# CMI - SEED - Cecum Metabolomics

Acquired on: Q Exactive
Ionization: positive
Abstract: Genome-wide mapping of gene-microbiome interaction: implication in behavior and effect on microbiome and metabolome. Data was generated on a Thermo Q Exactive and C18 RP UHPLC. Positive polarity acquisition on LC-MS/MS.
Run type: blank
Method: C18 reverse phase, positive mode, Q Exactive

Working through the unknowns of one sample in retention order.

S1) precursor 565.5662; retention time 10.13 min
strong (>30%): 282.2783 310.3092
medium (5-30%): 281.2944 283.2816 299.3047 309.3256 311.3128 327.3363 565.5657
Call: Peaks explained: 310.3092 C20H40NO+, 309.3256 C20H41N2+, 282.2783 C18H36NO+, 281.2944 C18H37N2+. [M+H]+ of C36H72N2O2; probably N-[2-(hexadecanoylamino)ethyl]octadecanamide, CCCCCCCCCCCCCCCCCC(=O)NCCNC(=O)CCCCCCCCCCCCCCC or a near isomer. Likely class: Fatty Acyls. Estimated probability 0.73.
Candidates for C36H72N2O2 [M+H]+, with the chance of each: N-[2-(hexadecanoylamino)ethyl]octadecanamide, CCCCCCCCCCCCCCCCCC(=O)NCCNC(=O)CCCCCCCCCCCCCCC, p=0.73 | something else, p=0.27

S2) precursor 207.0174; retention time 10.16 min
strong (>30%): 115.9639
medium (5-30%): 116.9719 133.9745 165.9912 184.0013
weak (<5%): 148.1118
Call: Reads as inorganic or metal-containing ion. Estimated probability 0.80.

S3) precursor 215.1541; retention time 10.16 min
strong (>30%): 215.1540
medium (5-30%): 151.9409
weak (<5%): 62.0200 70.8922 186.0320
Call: Ion formula probably C14H19N2+. This ion alone may not settle the call.

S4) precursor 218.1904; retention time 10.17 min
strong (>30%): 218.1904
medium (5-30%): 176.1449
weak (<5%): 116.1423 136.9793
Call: Composition C15H24N+; not identified further. This scan alone may not settle the call.

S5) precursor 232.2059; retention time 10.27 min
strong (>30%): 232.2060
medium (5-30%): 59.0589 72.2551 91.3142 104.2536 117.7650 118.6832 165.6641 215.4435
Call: Ion formula probably C16H26N+. This scan alone may not settle the call.

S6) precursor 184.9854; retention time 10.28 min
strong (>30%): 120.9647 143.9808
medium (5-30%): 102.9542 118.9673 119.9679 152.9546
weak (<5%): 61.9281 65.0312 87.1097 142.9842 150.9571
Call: Reads as inorganic or metal-containing ion. Estimated probability 0.80.

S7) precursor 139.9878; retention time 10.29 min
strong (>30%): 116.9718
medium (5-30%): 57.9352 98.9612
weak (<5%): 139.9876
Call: Reads as inorganic or metal-containing ion. Estimated probability 0.80.

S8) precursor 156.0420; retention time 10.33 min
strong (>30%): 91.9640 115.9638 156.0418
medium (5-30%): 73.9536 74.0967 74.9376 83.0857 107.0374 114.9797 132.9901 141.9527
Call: Reads as inorganic or metal-containing ion. Estimated probability 0.80.

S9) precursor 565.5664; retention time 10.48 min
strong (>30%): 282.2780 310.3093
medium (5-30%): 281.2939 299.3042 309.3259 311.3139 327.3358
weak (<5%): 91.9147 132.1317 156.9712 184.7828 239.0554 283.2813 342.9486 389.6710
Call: Main product ions: 310.3093 C20H40NO+, 282.2780 C18H36NO+, 281.2939 C18H37N2+. [M+H]+ of C36H72N2O2; probably N-[2-(hexadecanoylamino)ethyl]octadecanamide, CCCCCCCCCCCCCCCCCC(=O)NCCNC(=O)CCCCCCCCCCCCCCC or a near isomer. Likely class: Fatty Acyls. Estimated probability 0.73.
Candidates for C36H72N2O2 [M+H]+, with the chance of each: N-[2-(hexadecanoylamino)ethyl]octadecanamide, CCCCCCCCCCCCCCCCCC(=O)NCCNC(=O)CCCCCCCCCCCCCCC, p=0.73 | something else, p=0.27

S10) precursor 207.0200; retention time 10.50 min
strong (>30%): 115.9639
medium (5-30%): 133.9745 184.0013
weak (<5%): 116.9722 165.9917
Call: Reads as inorganic or metal-containing ion. This scan alone may not settle the call. Estimated probability 0.78.

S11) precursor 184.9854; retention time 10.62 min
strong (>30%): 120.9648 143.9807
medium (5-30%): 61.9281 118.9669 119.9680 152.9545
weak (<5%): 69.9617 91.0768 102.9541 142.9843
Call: Reads as inorganic or metal-containing ion. Estimated probability 0.80.

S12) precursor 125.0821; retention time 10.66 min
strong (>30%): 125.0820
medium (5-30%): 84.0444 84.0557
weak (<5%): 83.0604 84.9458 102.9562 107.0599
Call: Fragments: 84.0557 C3H6N3+, 83.0604 C4H7N2+. Composition C5H9N4+; not identified further.

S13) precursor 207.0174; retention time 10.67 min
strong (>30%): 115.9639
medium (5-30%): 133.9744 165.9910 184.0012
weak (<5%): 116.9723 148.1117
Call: Reads as inorganic or metal-containing ion. Estimated probability 0.80.

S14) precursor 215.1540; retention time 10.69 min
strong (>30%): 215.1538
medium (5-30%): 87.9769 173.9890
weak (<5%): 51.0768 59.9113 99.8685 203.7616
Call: Ion formula probably C14H19N2+. This ion alone may not settle the call.

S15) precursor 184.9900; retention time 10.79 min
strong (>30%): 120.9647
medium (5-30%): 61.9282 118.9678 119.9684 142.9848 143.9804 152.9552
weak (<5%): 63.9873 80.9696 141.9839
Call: Reads as inorganic or metal-containing ion. Estimated probability 0.80.
